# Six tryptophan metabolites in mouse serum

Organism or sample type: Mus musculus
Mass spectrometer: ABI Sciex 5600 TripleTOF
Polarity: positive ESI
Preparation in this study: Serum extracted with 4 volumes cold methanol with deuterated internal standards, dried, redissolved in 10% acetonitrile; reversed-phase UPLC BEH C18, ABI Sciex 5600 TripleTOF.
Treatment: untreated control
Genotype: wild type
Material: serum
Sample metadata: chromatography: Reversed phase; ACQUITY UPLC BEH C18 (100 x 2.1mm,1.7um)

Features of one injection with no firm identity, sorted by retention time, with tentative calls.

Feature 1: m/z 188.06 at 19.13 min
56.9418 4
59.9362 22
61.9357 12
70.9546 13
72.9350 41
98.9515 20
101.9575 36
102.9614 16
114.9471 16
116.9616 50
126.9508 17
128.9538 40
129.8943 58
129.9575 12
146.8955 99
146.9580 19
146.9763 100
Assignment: Likely inorganic or metal-containing ion. A better scan would help confirm this. Estimated probability 0.78.

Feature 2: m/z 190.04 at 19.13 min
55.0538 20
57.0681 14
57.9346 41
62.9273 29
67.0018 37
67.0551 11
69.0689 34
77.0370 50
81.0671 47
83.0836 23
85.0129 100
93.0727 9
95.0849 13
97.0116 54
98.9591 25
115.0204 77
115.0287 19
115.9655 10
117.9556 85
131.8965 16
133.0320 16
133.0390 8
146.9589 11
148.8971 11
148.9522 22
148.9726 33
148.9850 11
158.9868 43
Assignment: Likely inorganic or metal-containing ion. A better scan would help confirm this. Estimated probability 0.78.

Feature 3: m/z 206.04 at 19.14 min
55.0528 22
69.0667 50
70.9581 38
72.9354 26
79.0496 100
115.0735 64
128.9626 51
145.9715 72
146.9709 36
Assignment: Likely inorganic or metal-containing ion. A better scan would help confirm this. Estimated probability 0.78.

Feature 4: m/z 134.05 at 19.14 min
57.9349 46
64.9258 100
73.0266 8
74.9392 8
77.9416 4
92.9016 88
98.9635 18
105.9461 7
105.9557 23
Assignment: Likely inorganic or metal-containing ion. Estimated probability 0.80.

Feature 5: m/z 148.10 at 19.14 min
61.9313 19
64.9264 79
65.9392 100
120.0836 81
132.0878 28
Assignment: Likely inorganic or metal-containing ion. A better scan would help confirm this. Estimated probability 0.78.

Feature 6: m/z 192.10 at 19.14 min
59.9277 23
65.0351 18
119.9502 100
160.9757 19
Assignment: Likely inorganic or metal-containing ion. A better scan would help confirm this. Estimated probability 0.78.

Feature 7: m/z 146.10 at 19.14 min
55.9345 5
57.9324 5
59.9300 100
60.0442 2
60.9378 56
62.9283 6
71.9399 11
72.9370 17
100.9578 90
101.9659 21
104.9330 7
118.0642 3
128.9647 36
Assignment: Likely inorganic or metal-containing ion. Estimated probability 0.80.

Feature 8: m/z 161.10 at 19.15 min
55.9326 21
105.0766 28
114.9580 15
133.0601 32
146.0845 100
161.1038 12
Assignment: Likely inorganic or metal-containing ion. A better scan would help confirm this. Estimated probability 0.78.

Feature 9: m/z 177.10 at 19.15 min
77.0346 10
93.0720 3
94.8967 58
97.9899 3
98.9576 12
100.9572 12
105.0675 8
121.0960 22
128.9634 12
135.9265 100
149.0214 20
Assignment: Likely inorganic or metal-containing ion. A better scan would help confirm this. Estimated probability 0.78.

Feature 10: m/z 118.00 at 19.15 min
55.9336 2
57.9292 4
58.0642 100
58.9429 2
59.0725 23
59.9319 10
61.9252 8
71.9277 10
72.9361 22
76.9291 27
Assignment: Likely inorganic or metal-containing ion. A better scan would help confirm this. Estimated probability 0.78.

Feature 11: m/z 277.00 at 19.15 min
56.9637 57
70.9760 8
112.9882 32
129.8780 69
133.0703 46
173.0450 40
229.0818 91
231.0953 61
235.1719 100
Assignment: Likely inorganic or metal-containing ion. A better scan would help confirm this. Estimated probability 0.78.

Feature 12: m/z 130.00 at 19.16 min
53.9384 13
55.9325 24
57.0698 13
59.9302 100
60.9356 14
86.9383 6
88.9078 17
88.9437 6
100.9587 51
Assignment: Likely inorganic or metal-containing ion. Estimated probability 0.80.

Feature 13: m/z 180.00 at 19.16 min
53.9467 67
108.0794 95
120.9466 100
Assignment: Likely inorganic or metal-containing ion. A better scan would help confirm this. Estimated probability 0.78.

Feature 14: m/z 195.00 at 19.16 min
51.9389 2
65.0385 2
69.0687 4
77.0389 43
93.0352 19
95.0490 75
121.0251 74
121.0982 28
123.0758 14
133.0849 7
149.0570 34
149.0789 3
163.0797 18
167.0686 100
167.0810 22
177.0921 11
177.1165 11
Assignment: No confident match or formula.

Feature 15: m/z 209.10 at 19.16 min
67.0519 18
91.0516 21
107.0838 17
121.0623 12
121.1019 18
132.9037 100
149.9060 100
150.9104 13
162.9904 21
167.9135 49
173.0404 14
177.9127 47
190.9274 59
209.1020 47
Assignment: Likely inorganic or metal-containing ion. Estimated probability 0.80.

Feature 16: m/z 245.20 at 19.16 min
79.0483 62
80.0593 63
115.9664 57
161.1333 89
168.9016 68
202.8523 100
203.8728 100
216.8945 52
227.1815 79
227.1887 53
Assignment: Likely inorganic or metal-containing ion. A better scan would help confirm this. Estimated probability 0.78.

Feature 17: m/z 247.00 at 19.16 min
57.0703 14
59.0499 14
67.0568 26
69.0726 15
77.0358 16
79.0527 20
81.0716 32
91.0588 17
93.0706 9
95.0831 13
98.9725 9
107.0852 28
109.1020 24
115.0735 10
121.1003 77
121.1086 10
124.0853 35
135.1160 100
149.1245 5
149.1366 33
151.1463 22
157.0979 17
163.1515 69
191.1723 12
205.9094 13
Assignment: Likely inorganic or metal-containing ion. A better scan would help confirm this. Estimated probability 0.78.

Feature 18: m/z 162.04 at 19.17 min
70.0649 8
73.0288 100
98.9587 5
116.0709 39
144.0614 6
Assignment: Unassigned.

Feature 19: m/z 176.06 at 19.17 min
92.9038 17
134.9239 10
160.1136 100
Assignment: Likely inorganic or metal-containing ion. A better scan would help confirm this. Estimated probability 0.78.
